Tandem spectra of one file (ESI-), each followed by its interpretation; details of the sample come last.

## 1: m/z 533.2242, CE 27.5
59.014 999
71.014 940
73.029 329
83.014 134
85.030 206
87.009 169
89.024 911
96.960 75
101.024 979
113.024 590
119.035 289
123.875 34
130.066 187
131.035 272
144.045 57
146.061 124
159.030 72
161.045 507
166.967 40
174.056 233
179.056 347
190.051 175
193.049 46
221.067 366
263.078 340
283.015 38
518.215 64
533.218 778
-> Low-mass fragments fit 159.030 C6H7O5-, 131.035 C5H7O4-, 130.066 C9H8N-, 113.024 C5H5O3-, 101.024 C4H5O3-, 89.024 C3H5O3-, 87.009 C3H3O3-, 85.030 C4H5O2-, 83.014 C4H3O2-, 73.029 C3H5O2-, 71.014 C3H3O2-, 59.014 C2H3O2-. Commonly read as 113.024 (hexuronic acid or hexose fragment), 89.024 (lactate), though other structures fit. No confident formula. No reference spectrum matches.

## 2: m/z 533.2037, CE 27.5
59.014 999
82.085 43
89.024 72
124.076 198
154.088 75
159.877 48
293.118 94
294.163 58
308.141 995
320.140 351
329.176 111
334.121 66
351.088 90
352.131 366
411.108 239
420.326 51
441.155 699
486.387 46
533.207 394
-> Low-mass fragments fit 154.088 C8H12NO2-, 89.024 C3H5O3-, 59.014 C2H3O2-. No confident formula. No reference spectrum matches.

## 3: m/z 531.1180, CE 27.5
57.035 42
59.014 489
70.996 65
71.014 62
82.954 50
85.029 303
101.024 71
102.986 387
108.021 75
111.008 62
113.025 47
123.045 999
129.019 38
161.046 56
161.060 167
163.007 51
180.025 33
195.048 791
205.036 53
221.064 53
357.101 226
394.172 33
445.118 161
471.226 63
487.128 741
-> Neutral losses: CO2 to 487.128, C3H2O3 to 445.118. Low-mass fragments fit 161.046 C6H9O5-, 123.045 C7H7O2-, 101.024 C4H5O3-, 85.029 C4H5O2-, 71.014 C3H3O2-, 59.014 C2H3O2-. Candidate ion formulas, none certain: C22H27O13S- 0.26. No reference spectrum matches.

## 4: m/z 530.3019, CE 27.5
78.959 70
168.043 27
224.070 73
255.233 999 C16H31O2-
480.309 516
-> Probably LPC 16:0, C24H50NO7P, as [M+Cl]-.

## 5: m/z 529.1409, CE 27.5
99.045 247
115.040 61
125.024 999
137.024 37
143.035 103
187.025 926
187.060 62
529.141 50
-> Low-mass fragments fit 125.024 C6H5O3-, 115.040 C5H7O3-, 99.045 C5H7O2-. No confident formula. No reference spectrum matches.

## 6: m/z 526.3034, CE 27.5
50.995 12
65.949 17
83.019 15
133.053 119 C6H5N4-
134.061 443 C8H8NO-
139.087 20
153.067 88 C7H9N2O2-
160.040 38 C9H6NO2-
181.098 68 C9H13N2O2-
181.135 24 C10H17N2O-
223.145 96 C12H19N2O2-
231.113 23
245.130 36 C14H17N2O2-
247.145 567 C14H19N2O2-
269.887 16
273.125 65 C15H17N2O3-
342.146 419 C18H20N3O4-
358.214 239 C20H28N3O3-
385.200 107 C21H27N3O4-•
508.294 18
526.304 999 precursor
-> Ion C28H40N5O5-, likely [M-H]- of C28H41N5O5; structure open.

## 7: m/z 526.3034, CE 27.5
66.040 62
133.053 179 C6H5N4-
134.061 542 C8H8NO-
146.922 83
151.986 78
210.055 69 C11H6N4O-•
223.146 141 C12H19N2O2-
247.145 638 C14H19N2O2-
342.146 441 C18H20N3O4-
358.214 174 C20H28N3O3-
492.698 93
526.301 999 precursor
-> Ion C28H40N5O5-, likely [M-H]- of C28H41N5O5; structure open.

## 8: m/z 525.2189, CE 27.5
57.035 22 C3H5O-
59.014 400 C2H3O2-
71.014 303 C3H3O2-
73.029 151 C3H5O2-
79.047 25
85.029 113 C4H5O2-
89.024 289 C3H5O3-
95.014 34 C5H3O2-
96.960 25
99.009 24 C4H3O3-
101.024 409 C4H5O3-
113.024 320 C5H5O3-
115.849 24
119.035 145 C4H7O4-
131.035 117 C5H7O4-
152.011 25
161.045 190 C6H9O5-
165.057 38 C9H9O3-
167.036 44 C8H7O4-
179.056 40 C6H11O6-
221.066 48
239.057 39 C11H11O6-
299.254 23
328.982 26
363.109 31
364.141 27
416.836 23
525.222 999 precursor
-> Tentative composition C22H37O14-.

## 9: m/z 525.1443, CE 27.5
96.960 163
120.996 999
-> Candidate ion formulas, none certain: C24H29O11S- 0.17. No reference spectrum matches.

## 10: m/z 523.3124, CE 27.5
59.014 999 C2H3O2-
71.014 236 C3H3O2-
73.029 47 C3H5O2-
83.014 56 C4H3O2-
85.029 169 C4H5O2-
101.024 204 C4H5O3-
113.024 142 C5H5O3-
264.087 33
317.730 31
371.242 91
389.254 157
413.253 269
431.264 345
449.274 49
-> Tentative composition C25H47O11-. Class: Fatty Acyls.

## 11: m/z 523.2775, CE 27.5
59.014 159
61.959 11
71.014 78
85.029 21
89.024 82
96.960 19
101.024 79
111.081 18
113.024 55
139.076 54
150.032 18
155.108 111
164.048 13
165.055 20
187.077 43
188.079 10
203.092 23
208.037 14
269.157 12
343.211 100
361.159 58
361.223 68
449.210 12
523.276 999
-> Low-mass fragments fit 155.108 C9H15O2-, 113.024 C5H5O3-, 111.081 C7H11O-, 101.024 C4H5O3-, 89.024 C3H5O3-, 85.029 C4H5O2-, 71.014 C3H3O2-, 59.014 C2H3O2-. Commonly read as 113.024 (hexuronic acid or hexose fragment), 89.024 (lactate), though other structures fit. Candidate ion formulas, none certain: C25H39N4O8- 0.13. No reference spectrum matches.

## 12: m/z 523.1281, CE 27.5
120.996 999 C3H5O3S-
181.087 44 C10H13O3-
208.037 31
211.044 60 C10H11O3S-
-> Ion C24H27O11S-, likely [M-H]- of C24H28O11S; structure open.

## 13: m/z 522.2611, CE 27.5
59.014 32
93.035 78 C6H5O-
96.046 31
98.061 67 C5H8NO-
119.050 66 C8H7O-
124.077 170 C7H10NO-
134.061 200 C8H8NO-
158.097 24
163.040 64 C9H7O3-
173.097 146 C12H13O-
180.067 114 C9H10NO3-
187.124 26
202.087 36
216.103 22
261.100 87
262.109 105 C14H16NO4-
418.253 28
448.224 63 C26H30N3O4- (loss of C3H6O2)
462.240 999 C27H32N3O4- (loss of C2H4O2)
-> Tentative composition C29H36N3O6-.

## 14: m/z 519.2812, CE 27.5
59.014 999 C2H3O2-
71.014 24
85.029 21
87.009 22
100.934 24
101.024 31
113.024 20
115.921 33
116.928 248
247.145 42
399.239 24
417.247 28
459.256 94
475.254 23
-> Tentative composition C25H43O11-.

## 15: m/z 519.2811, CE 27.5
59.014 999 C2H3O2-
71.014 35
73.029 47 C3H5O2-
89.024 23
101.024 48 C4H5O3-
113.024 22
399.241 23
417.251 29
459.258 85
-> Tentative composition C25H43O11-.

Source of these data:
Study organism: Selaginella moellendorffii
MS platform: Q Exactive
Study: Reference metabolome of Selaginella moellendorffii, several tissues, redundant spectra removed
